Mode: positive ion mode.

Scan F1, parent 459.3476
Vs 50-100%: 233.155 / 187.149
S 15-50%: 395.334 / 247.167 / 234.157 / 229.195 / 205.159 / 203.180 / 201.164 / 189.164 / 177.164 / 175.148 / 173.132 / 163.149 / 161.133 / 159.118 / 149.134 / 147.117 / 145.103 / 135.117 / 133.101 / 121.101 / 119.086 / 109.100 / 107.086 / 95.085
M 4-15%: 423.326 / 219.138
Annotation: Ion C29H47O4+, likely [M+H]+ of C29H46O4; structure open. Class: Prenol lipids. Confidence 0.97. Observed at 6.7 min.
Annotated peaks: m/z 95.085 C7H11+; m/z 107.086 C8H11+; m/z 109.100 C8H13+; m/z 119.086 C9H11+; m/z 121.101 C9H13+; m/z 133.101 C10H13+; m/z 135.117 C10H15+; m/z 147.117 C11H15+; m/z 159.118 C12H15+; m/z 161.133 C12H17+; m/z 163.149 C12H19+; m/z 173.132 C13H17+; m/z 175.148 C13H19+; m/z 177.164 C13H21+; m/z 187.149 C14H19+; m/z 189.164 C14H21+; m/z 201.164 C15H21+; m/z 203.180 C15H23+; m/z 205.159 C14H21O+; m/z 219.138 C14H19O2+; m/z 229.195 C17H25+; m/z 423.326 C29H43O2+ loss of 2 H2O

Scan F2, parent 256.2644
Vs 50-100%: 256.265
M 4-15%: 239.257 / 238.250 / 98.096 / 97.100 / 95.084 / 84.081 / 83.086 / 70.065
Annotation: Ion C16H34NO+, likely [M+H]+ of C16H33NO; structure open. Confidence 0.98. Observed at 9.2 min.
Annotated peaks: m/z 70.065 C4H8N+ loss of C12H26O; m/z 83.086 C6H11+ loss of C10H23NO; m/z 84.081 C5H10N+ loss of C11H24O; m/z 98.096 C6H12N+ loss of C10H22O; m/z 256.265 C16H34NO+ precursor

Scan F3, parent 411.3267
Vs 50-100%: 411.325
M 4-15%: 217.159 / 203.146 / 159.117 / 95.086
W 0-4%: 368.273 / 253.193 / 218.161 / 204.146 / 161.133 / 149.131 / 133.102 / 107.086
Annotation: Tentative composition C28H43O2+. Confidence 0.90. Observed at 8.0 min.
Annotated peaks: m/z 95.086 C7H11+; m/z 107.086 C8H11+; m/z 133.102 C10H13+; m/z 159.117 C12H15+; m/z 161.133 C12H17+; m/z 217.159 C15H21O+ loss of C13H22O; m/z 411.325 C28H43O2+ precursor

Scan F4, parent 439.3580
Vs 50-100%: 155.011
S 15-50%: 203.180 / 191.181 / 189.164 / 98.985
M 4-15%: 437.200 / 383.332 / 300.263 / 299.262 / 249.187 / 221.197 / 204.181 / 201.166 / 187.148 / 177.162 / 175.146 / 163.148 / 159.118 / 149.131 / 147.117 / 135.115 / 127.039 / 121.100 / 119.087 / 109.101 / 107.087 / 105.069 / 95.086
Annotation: The ion is C30H47O2+. Much of the strong signal is not assigned to this ion. Observed at 6.9 min.

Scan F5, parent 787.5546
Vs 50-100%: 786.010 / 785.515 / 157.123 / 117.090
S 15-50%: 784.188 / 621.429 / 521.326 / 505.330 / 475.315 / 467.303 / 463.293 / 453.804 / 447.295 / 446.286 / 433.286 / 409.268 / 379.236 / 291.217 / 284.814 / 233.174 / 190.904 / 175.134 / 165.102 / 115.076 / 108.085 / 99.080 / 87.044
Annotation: Low-mass fragments fit 157.123 C9H17O2+, 115.076 C6H11O2+, 87.044 C4H7O2+. Observed at 10.4 min.

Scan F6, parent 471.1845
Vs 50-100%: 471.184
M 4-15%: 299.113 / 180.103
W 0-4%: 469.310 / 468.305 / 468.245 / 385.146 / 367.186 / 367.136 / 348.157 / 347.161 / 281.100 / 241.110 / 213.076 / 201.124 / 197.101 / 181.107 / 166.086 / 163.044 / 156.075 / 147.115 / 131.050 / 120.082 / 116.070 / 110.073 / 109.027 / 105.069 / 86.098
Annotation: Low-mass fragments fit 120.082 C8H10N+, 116.070 C5H10NO2+. Observed at 5.0 min.

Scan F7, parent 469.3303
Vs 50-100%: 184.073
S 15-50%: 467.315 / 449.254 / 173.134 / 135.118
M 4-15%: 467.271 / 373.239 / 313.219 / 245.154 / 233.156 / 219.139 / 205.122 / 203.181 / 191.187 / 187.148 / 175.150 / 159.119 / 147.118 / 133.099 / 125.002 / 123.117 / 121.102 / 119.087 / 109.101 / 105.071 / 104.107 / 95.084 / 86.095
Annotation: Low-mass fragments fit 147.118 C11H15+, 123.117 C9H15+, 109.101 C8H13+, 104.107 C5H14NO+. Observed at 6.5 min.

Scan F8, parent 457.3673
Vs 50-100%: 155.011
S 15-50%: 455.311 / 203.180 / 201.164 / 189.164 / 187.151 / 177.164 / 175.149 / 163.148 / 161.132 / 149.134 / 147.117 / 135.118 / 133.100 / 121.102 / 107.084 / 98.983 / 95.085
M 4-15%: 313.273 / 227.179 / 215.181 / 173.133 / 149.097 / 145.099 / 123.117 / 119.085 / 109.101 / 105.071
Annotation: Ion C30H49O3+, likely [M+H]+ of C30H48O3; structure open. Confidence 0.85. Observed at 7.1 min.
Annotated peaks: m/z 95.085 C7H11+; m/z 105.071 C8H9+; m/z 109.101 C8H13+; m/z 119.085 C9H11+; m/z 121.102 C9H13+; m/z 123.117 C9H15+; m/z 147.117 C11H15+; m/z 149.097 C10H13O+; m/z 161.132 C12H17+; m/z 163.148 C12H19+; m/z 173.133 C13H17+; m/z 175.149 C13H19+; m/z 177.164 C13H21+; m/z 189.164 C14H21+; m/z 201.164 C15H21+; m/z 203.180 C15H23+; m/z 227.179 C17H23+; m/z 313.273 C19H37O3+ loss of C11H12

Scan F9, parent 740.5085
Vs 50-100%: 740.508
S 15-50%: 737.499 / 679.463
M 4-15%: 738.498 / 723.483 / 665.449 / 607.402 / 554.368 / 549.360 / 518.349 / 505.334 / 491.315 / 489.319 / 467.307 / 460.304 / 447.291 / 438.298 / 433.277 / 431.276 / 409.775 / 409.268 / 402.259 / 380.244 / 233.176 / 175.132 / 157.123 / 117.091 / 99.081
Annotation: Precursor loses NH3 to 723.483. Low-mass fragments fit 117.091 C6H13O2+, 99.081 C6H11O+. Observed at 10.4 min.

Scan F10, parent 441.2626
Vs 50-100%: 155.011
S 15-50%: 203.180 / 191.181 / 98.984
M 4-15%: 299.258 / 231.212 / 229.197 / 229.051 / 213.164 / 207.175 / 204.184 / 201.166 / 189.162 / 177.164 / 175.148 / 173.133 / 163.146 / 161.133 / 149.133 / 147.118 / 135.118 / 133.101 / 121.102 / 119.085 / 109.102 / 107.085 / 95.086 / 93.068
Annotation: A weak lead: LPG O-14:1, C20H41O8P, [M+H]+. This scan alone may not settle the call. Confidence 0.65. Observed at 6.9 min.
Annotated peaks: m/z 95.086 C7H11+; m/z 98.984 H4O4P+; m/z 107.085 C8H11+; m/z 109.102 C8H13+; m/z 119.085 C9H11+; m/z 121.102 C9H13+; m/z 133.101 C10H13+; m/z 135.118 C10H15+; m/z 147.118 C11H15+; m/z 149.133 C11H17+; m/z 155.011 C3H8O5P+; m/z 161.133 C12H17+; m/z 173.133 C13H17+; m/z 175.148 C13H19+; m/z 177.164 C13H21+; m/z 203.180 C15H23+; m/z 207.175 C14H23O+; m/z 213.164 C16H21+; m/z 299.258 C18H35O3+ loss of C2H7O5P

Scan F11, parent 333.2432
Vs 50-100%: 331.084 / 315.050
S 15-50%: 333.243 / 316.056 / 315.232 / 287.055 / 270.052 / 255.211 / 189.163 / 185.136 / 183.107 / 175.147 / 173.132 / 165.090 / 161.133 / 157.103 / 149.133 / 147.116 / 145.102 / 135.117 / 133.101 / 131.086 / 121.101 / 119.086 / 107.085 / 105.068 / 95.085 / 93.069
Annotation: Tentative composition C21H33O3+. Observed at 5.3 min.

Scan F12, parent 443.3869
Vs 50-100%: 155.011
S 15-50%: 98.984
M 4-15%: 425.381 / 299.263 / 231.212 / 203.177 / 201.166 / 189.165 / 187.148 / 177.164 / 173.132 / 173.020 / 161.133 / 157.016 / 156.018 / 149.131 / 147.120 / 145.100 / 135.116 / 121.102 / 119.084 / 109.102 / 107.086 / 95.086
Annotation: Low-mass fragments fit 161.133 C12H17+, 145.100 C11H13+, 135.116 C10H15+, 107.086 C8H11+, 95.086 C7H11+. Observed at 6.9 min.

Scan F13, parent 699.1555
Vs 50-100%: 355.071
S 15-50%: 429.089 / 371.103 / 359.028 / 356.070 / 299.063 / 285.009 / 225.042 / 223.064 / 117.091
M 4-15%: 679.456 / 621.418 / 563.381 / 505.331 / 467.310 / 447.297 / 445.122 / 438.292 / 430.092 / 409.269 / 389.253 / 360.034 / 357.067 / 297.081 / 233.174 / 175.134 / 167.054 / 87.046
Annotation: Reads as siloxane background ion. Confidence 0.95. Observed at 9.9 min.

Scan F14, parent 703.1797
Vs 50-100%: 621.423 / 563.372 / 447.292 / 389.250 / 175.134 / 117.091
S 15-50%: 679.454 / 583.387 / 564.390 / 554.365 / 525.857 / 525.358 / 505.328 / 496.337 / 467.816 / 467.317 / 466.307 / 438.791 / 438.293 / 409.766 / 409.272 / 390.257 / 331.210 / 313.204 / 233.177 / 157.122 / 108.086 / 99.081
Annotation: Low-mass fragments fit 117.091 C6H13O2+, 99.081 C6H11O+. Observed at 9.7 min.

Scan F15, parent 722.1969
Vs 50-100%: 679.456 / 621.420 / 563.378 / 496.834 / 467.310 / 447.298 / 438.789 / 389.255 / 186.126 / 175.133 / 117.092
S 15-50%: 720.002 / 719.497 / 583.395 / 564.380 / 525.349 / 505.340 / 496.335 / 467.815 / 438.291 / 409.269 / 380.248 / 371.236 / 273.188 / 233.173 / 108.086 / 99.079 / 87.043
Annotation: Low-mass fragments fit 117.092 C6H13O2+, 87.043 C4H7O2+. Observed at 10.4 min.

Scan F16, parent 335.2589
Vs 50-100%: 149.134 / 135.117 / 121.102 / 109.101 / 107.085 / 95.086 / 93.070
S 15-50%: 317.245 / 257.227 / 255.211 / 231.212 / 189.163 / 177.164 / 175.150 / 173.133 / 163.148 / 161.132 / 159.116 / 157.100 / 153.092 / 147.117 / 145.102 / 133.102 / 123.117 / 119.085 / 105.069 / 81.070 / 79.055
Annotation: The ion is C21H35O3+. Confidence 1.00. Observed at 5.8 min.
Annotated peaks: m/z 79.055 C6H7+; m/z 81.070 C6H9+; m/z 93.070 C7H9+; m/z 95.086 C7H11+; m/z 105.069 C8H9+; m/z 107.085 C8H11+; m/z 109.101 C8H13+; m/z 119.085 C9H11+; m/z 121.102 C9H13+; m/z 123.117 C9H15+; m/z 133.102 C10H13+; m/z 135.117 C10H15+; m/z 145.102 C11H13+ loss of C10H22O3; m/z 147.117 C11H15+ loss of C10H20O3; m/z 157.100 C12H13+ loss of C9H22O3; m/z 159.116 C12H15+ loss of C9H20O3; m/z 161.132 C12H17+ loss of C9H18O3; m/z 163.148 C12H19+ loss of C9H16O3; m/z 173.133 C13H17+ loss of C8H18O3; m/z 177.164 C13H21+ loss of C8H14O3; m/z 189.163 C14H21+ loss of C7H14O3; m/z 255.211 C19H27+ loss of C2H8O3; m/z 257.227 C19H29+ loss of C2H6O3

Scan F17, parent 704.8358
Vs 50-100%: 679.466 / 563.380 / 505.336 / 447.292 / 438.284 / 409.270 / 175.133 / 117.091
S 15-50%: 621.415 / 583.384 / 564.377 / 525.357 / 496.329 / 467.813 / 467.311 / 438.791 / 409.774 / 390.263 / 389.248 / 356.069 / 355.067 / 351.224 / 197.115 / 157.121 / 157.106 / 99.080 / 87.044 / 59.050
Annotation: Low-mass fragments fit 117.091 C6H13O2+, 87.044 C4H7O2+, 59.050 C3H7O+. Observed at 10.3 min.

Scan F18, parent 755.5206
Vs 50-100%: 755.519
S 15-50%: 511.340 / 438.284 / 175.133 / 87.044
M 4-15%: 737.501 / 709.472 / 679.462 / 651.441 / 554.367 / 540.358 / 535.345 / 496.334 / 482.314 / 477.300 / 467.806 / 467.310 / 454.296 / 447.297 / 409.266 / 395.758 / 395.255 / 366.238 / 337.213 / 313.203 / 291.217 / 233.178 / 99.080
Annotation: Low-mass fragments fit 87.044 C4H7O2+. Observed at 10.1 min.

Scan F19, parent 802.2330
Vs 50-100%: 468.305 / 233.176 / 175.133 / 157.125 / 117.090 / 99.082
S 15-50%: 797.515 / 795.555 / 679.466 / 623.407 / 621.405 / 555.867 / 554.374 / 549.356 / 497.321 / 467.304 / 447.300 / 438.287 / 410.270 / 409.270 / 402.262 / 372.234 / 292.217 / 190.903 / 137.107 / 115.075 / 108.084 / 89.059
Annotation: Low-mass fragments fit 137.107 C8H13N2+, 115.075 C6H11O2+, 89.059 C4H9O2+. Possible markers: 89.059 (polyethylene glycol unit). Observed at 10.3 min.

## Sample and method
Sample origin: Rattus norvegicus
Instrument: impact
Material: cecal content
Method: C18 reversed-phase UHPLC, positive mode, Bruker maXis Impact
Keywords: GNPS, Metabolomics
